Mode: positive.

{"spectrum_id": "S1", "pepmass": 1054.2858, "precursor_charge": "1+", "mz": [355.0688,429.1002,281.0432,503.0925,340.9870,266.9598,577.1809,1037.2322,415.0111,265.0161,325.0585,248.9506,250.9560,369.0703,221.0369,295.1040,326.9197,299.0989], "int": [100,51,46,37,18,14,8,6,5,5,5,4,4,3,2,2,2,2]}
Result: Likely siloxane background ion. Confidence 0.95. Eluted at 67.4 min.

{"spectrum_id": "S2", "pepmass": 1042.7761, "precursor_charge": "1+", "mz": [697.4917,1025.7332,695.4985,699.4827,385.3326,387.2439,698.4065], "int": [100,23,12,4,3,3,2], "assignment": ["C50H65O2+","","C47H67O4+","","","",""]}
Result: Likely formula C69H100O6 ([M+NH4]+, ion C69H104NO6+). This scan alone may not settle the call. Confidence 0.80. Eluted at 67.5 min.

{"spectrum_id": "S3", "pepmass": 828.7002, "precursor_charge": "1+", "mz": [811.6837,495.4247,611.5246,555.4528,583.4689,507.4535,299.1797,281.2071,184.0139,481.5178,687.6470,793.6635,313.2255,509.4198,569.4871,496.0791,543.4933,257.1641], "int": [100,86,36,28,16,15,12,7,6,6,5,5,4,4,4,3,3,3], "assignment": ["","","C40H69NO3+•","","C38H63O4+","C36H59O+","","","","","C42H87O6+","C52H89O5+","","","","","",""]}
Result: Tentative composition C52H94NO6+. Confidence 0.89. Eluted at 67.6 min.

{"spectrum_id": "S4", "pepmass": 904.7283, "precursor_charge": "1+", "mz": [887.7057,559.5047,583.5129,571.4976,872.7603,599.6027,585.5918,659.5166,647.5288,285.2040,609.5369,573.5104,869.7394,904.7373,645.4689,611.5081,607.5662,637.6072], "int": [100,76,54,28,13,13,12,12,11,10,9,9,8,7,7,7,6,6], "assignment": ["C58H95O6+","C37H67O3+","","","","","C41H77O+","","","C16H29O4+","C45H69+","","","precursor","","","","C41H81O4+"]}
Result: Tentative composition C58H98NO6+. This scan alone may not settle the call. Confidence 0.80. Eluted at 67.7 min.

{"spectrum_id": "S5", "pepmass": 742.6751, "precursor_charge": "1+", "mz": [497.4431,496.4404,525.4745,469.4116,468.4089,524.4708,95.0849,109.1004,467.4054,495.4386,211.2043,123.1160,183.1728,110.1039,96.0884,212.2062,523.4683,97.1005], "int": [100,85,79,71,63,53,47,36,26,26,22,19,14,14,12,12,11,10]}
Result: Fragments with one fitting formula: 123.1160 C9H15+, 109.1004 C8H13+, 97.1005 C7H13+, 95.0849 C7H11+. Eluted at 67.9 min.

{"spectrum_id": "S6", "pepmass": 523.4664, "precursor_charge": "1+", "mz": [95.0850,109.1005,123.1160,97.1006,137.1313,111.1163,211.2058,523.4705,165.1628,93.0692,239.2369], "int": [100,58,26,24,9,8,4,4,2,2,2], "assignment": ["C7H11+","C8H13+","C9H15+","C7H13+","C10H17+","C8H15+","","precursor","","",""]}
Result: Tentative composition C33H63O4+. Eluted at 68.0 min.

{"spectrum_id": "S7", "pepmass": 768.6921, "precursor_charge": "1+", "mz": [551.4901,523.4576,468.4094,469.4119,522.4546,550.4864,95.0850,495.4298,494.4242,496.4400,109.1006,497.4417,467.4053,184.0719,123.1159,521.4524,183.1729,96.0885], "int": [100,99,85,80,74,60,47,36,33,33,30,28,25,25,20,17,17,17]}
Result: Composition C47H92NO6+; not identified further. What was isolated is the M+2 isotope of that ion. Eluted at 68.0 min.

{"spectrum_id": "S8", "pepmass": 467.4048, "precursor_charge": "1+", "mz": [95.0850,109.1006,467.4062,123.1161,183.1730,97.1007,155.1419,137.1316,111.1161,211.2040,165.1630,193.1934,239.2346], "int": [100,60,48,23,19,16,13,13,8,8,4,3,2], "assignment": ["C7H11+","C8H13+","precursor","C9H15+","C12H23O+","C7H13+","C10H19O+","C10H17+","C8H15+","C14H27O+","C12H21+","",""]}
Result: Tentative composition C29H55O4+. Confidence 0.66. Eluted at 68.0 min.

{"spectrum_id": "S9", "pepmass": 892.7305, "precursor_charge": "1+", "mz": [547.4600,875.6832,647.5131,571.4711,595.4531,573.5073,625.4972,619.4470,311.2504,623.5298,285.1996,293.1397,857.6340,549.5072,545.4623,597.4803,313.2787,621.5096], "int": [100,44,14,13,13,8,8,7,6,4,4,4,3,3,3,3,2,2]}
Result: Composition C57H98NO6+; not identified further. Eluted at 68.1 min.

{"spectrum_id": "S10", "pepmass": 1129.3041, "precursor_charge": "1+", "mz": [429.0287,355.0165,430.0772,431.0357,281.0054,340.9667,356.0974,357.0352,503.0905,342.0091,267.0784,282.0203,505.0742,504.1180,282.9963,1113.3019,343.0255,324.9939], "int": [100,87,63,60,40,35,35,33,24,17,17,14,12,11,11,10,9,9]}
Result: Likely siloxane background ion. This scan alone may not settle the call. Confidence 0.93. Eluted at 68.1 min.

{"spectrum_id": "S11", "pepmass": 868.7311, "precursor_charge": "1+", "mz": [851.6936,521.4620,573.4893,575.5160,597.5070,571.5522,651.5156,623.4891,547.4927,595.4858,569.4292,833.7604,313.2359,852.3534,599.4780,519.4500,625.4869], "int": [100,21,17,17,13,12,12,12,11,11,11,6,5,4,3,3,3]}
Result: Composition C55H98NO6+; not identified further. Eluted at 68.1 min.

{"spectrum_id": "S12", "pepmass": 932.7589, "precursor_charge": "1+", "mz": [915.7653,599.5078,635.4850,337.3255,601.5747,897.8737,299.2131,633.5026,597.5037,637.5314,916.8403,585.5759,914.8867,587.5709,611.4880], "int": [100,68,55,7,6,5,4,4,2,2,2,2,2,2,2], "assignment": ["C60H101NO5+•","","C41H65NO4+•","","","","","","","","","","","",""]}
Result: Composition C60H102NO6+; not identified further. This scan alone may not settle the call. Confidence 0.94. Eluted at 68.2 min.

{"spectrum_id": "S13", "pepmass": 906.7446, "precursor_charge": "1+", "mz": [95.0850,91.0537,93.0693,131.0847,109.1005,121.1004,105.0693,107.0849,119.0848,117.0692,135.1159,133.1003,145.1001,159.1157,184.0718,123.1161,147.1158,149.1311], "int": [100,68,66,60,57,53,52,50,49,41,40,39,38,31,27,26,24,20], "assignment": ["C7H11+","C7H7+","C7H9+","C10H11+","C8H13+","C9H13+","C8H9+","C8H11+","C9H11+","C9H9+","C10H15+","C10H13+","C11H13+","C12H15+","C9H12O4+•","C9H15+","C11H15+","C11H17+"]}
Result: Likely formula C58H96O6 ([M+NH4]+, ion C58H100NO6+). Confidence 0.89. Eluted at 68.2 min.

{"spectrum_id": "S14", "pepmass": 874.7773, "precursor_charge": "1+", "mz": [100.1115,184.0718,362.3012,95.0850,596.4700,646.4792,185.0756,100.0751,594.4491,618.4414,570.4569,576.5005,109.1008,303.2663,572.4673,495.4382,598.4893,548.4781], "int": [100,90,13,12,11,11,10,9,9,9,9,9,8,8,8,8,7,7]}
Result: Fragments with one fitting formula: 109.1008 C8H13+, 100.1115 C6H14N+, 100.0751 C5H10NO+, 95.0850 C7H11+. Eluted at 68.2 min.

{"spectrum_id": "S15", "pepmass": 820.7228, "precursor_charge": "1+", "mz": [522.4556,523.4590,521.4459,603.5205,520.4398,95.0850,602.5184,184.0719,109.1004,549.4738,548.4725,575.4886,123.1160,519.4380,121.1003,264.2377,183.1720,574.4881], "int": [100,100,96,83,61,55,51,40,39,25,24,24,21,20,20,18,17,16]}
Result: Fragments with one fitting formula: 123.1160 C9H15+, 121.1003 C9H13+, 109.1004 C8H13+, 95.0850 C7H11+. Eluted at 68.3 min.

{"spectrum_id": "S16", "pepmass": 956.7591, "precursor_charge": "1+", "mz": [611.5564,939.8013,623.5458,683.5392,313.2741,635.5249,613.5455,609.5029,311.1989,924.8300,921.7850,625.6208,293.2195,637.5797,281.2113,299.2288,612.4734,939.1921], "int": [100,47,30,17,12,6,6,6,4,4,4,4,3,3,3,3,2,2], "assignment": ["C38H75O5+","","","","C22H35N+•","","","C37H69O6+","C21H27O2+","","","","","","","","",""]}
Result: Composition C62H102NO6+; not identified further. This scan alone may not settle the call. Confidence 0.96. Eluted at 68.3 min.

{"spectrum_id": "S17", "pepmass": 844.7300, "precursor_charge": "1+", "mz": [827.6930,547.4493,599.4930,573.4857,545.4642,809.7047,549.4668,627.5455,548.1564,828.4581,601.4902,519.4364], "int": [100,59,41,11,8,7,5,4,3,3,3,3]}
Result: Composition C53H98NO6+; not identified further. Eluted at 68.5 min.

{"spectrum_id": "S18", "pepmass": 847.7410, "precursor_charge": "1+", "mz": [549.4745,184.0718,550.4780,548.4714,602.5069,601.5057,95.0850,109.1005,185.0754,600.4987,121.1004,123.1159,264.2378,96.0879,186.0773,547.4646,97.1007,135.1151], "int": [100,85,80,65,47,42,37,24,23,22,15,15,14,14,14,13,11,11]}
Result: Fragments with one fitting formula: 123.1159 C9H15+, 121.1004 C9H13+, 109.1005 C8H13+, 97.1007 C7H13+, 95.0850 C7H11+. Eluted at 68.5 min.

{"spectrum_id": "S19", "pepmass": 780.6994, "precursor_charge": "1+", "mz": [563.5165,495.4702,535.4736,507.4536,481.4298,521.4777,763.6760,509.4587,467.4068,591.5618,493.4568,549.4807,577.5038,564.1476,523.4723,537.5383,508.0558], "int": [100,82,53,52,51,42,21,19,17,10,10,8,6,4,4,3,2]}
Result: Composition C48H94NO6+; not identified further. Eluted at 68.6 min.

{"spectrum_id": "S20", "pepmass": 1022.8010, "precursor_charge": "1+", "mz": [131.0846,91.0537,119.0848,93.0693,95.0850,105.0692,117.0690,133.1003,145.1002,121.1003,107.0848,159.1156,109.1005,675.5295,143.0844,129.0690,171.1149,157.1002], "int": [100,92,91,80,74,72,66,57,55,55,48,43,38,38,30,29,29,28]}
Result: Fragments with one fitting formula: 159.1156 C12H15+, 157.1002 C12H13+, 145.1002 C11H13+, 143.0844 C11H11+, 133.1003 C10H13+, 131.0846 C10H11+, 129.0690 C10H9+, 121.1003 C9H13+, 119.0848 C9H11+, 117.0690 C9H9+, 109.1005 C8H13+, 107.0848 C8H11+, 105.0692 C8H9+, 95.0850 C7H11+, 93.0693 C7H9+, 91.0537 C7H7+. Possible markers: 91.0537 (benzyl or tropylium). Eluted at 68.6 min.

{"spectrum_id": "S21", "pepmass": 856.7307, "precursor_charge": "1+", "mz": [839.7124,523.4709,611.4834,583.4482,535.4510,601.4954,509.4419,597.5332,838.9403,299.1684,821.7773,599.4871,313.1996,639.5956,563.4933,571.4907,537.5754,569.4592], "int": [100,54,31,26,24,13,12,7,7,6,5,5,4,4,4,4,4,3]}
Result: Tentative composition C54H98NO6+. Eluted at 68.6 min.

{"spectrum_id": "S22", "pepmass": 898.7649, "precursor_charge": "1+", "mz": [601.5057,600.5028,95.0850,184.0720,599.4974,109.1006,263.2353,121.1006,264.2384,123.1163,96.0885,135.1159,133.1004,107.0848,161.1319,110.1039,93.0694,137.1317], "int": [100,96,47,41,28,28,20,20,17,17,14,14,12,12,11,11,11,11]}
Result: Fragments with one fitting formula: 161.1319 C12H17+, 137.1317 C10H17+, 135.1159 C10H15+, 133.1004 C10H13+, 123.1163 C9H15+, 121.1006 C9H13+, 109.1006 C8H13+, 107.0848 C8H11+, 95.0850 C7H11+, 93.0694 C7H9+. Eluted at 68.7 min.

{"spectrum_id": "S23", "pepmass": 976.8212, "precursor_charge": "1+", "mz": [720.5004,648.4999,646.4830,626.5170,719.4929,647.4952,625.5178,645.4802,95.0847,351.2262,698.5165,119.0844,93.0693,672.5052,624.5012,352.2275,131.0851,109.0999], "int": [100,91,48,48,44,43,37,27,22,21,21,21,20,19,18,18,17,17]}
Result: Tentative composition C63H110NO6+. Eluted at 68.7 min.

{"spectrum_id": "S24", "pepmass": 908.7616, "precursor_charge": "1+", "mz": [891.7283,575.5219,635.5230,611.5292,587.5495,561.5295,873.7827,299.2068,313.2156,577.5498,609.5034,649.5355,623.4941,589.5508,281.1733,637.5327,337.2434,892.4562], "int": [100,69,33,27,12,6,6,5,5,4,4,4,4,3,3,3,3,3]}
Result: Tentative composition C58H102NO6+. Eluted at 68.9 min.

{"spectrum_id": "S25", "pepmass": 996.7903, "precursor_charge": "1+", "mz": [651.5356,979.7328,649.5307,697.5063,675.5468,653.5702,339.3279,311.2664,961.7943,293.1904,647.4854,652.4264,365.3837], "int": [100,47,22,18,9,7,5,4,4,3,3,3,2], "assignment": ["C46H69NO+•","","C47H69O+","","C49H71O+","","","","","","","",""]}
Result: Composition C65H106NO6+; not identified further. This scan alone may not settle the call. Confidence 0.97. Eluted at 68.9 min.

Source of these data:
Organism or sample type: Mus musculus
Study design: Lipidomics of mouse lungs during normal postnatal development, comparing post-natal day 7, day 14 and adult animals. Lipid fractions from a modified Folch extraction were analysed by LC-MS/MS.
Strain: C57BL/6J
Method: LC-MS/MS lipidomics, HSS T3 column, Velos Orbitrap, positive mode
Material: lung
Data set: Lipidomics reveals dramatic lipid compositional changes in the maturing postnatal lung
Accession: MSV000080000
